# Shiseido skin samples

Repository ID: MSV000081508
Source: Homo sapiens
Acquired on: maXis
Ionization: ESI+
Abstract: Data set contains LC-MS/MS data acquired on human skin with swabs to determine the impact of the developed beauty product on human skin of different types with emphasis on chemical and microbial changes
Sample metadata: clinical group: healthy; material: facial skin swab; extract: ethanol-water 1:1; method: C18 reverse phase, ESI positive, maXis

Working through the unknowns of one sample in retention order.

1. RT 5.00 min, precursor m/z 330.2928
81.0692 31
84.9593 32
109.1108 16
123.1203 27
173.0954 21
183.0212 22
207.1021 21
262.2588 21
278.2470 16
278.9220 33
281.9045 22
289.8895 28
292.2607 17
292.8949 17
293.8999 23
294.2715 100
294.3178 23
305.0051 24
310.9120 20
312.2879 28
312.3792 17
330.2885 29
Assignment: Neutral losses: HCl to 294.3178, 2 H2O to 294.2715. Formula: undetermined. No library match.

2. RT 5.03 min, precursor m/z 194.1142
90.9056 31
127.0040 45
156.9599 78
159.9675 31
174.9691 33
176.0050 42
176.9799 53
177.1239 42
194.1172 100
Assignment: Likely inorganic or metal-containing ion. A better scan would help confirm this. Confidence 0.76.

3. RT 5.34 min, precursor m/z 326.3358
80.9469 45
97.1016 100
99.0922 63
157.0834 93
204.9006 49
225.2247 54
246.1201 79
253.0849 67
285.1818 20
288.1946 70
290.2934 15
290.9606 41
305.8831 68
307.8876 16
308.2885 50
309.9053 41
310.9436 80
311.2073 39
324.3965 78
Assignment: By mass alone: 99.0922 C5H11N2+, 97.1016 C7H13+. Formula: undetermined. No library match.

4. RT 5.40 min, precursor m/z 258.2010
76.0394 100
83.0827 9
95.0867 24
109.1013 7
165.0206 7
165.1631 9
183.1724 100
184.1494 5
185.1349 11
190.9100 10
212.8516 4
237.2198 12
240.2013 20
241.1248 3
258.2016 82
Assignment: By mass alone: 95.0867 C7H11+. Formula: undetermined. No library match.

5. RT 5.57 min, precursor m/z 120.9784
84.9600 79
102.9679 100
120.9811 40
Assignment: Likely inorganic or metal-containing ion. A better scan would help confirm this. Confidence 0.71.

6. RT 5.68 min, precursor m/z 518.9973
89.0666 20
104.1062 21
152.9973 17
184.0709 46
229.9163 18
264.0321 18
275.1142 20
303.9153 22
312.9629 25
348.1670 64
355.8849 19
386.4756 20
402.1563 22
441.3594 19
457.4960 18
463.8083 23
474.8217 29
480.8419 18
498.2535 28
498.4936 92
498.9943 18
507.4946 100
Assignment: Neutral losses: HF to 498.9943. By mass alone: 104.1062 C5H14NO+. Commonly read as 104.1062 (choline), though other structures fit. Formula: undetermined. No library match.

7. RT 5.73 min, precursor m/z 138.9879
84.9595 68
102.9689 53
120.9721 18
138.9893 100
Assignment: Best ion formula, uncertain: C3H7O2S2+. A better scan would help confirm this.

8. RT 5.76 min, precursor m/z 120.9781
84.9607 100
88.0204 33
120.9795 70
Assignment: Likely inorganic or metal-containing ion. A better scan would help confirm this. Confidence 0.77.

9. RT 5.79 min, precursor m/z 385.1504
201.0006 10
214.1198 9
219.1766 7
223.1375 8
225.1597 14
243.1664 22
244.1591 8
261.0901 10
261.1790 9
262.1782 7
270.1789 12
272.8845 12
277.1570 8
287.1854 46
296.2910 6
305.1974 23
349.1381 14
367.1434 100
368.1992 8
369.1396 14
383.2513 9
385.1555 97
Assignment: Ranked ion formulas (unconfirmed): C16H25N4O5S+ 0.09. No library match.

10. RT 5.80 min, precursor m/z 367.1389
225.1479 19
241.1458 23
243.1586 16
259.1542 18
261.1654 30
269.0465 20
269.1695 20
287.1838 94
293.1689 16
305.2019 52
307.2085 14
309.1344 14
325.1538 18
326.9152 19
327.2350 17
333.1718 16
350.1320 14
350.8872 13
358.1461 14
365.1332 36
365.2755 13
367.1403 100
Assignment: Neutral losses: SO3 to 287.1838. Formula: undetermined. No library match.

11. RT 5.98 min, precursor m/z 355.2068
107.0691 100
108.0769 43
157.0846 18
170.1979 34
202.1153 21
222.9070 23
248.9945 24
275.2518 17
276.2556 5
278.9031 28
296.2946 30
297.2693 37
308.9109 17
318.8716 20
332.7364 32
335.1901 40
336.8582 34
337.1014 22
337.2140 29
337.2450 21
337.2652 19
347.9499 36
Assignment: Neutral losses: SO3 to 275.2518. By mass alone: 107.0691 C4H11O3+. Formula: undetermined. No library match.

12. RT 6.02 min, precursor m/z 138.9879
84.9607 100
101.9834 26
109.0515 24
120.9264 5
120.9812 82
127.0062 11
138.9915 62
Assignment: Likely inorganic or metal-containing ion. A better scan would help confirm this. Confidence 0.69.

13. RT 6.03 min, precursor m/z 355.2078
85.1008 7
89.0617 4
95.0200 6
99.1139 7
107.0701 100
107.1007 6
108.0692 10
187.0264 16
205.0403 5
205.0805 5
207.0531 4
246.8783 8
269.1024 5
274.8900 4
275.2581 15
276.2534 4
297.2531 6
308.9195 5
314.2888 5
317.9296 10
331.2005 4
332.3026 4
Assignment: By mass alone: 107.0701 C4H11O3+, 85.1008 C6H13+. Formula: undetermined. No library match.

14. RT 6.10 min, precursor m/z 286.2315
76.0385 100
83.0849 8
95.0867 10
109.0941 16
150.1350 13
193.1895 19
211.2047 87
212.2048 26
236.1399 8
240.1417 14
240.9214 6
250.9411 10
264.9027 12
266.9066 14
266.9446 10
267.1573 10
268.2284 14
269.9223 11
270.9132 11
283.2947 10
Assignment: By mass alone: 95.0867 C7H11+, 83.0849 C6H11+, 76.0385 C2H6NO2+. Formula: undetermined. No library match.

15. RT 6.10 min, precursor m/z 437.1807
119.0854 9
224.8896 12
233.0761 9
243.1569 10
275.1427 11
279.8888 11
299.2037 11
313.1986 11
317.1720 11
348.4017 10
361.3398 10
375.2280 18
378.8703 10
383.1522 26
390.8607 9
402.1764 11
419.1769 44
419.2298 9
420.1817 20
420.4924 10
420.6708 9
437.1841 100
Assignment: Neutral losses: 3 H2O to 383.1522. Formula: undetermined. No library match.
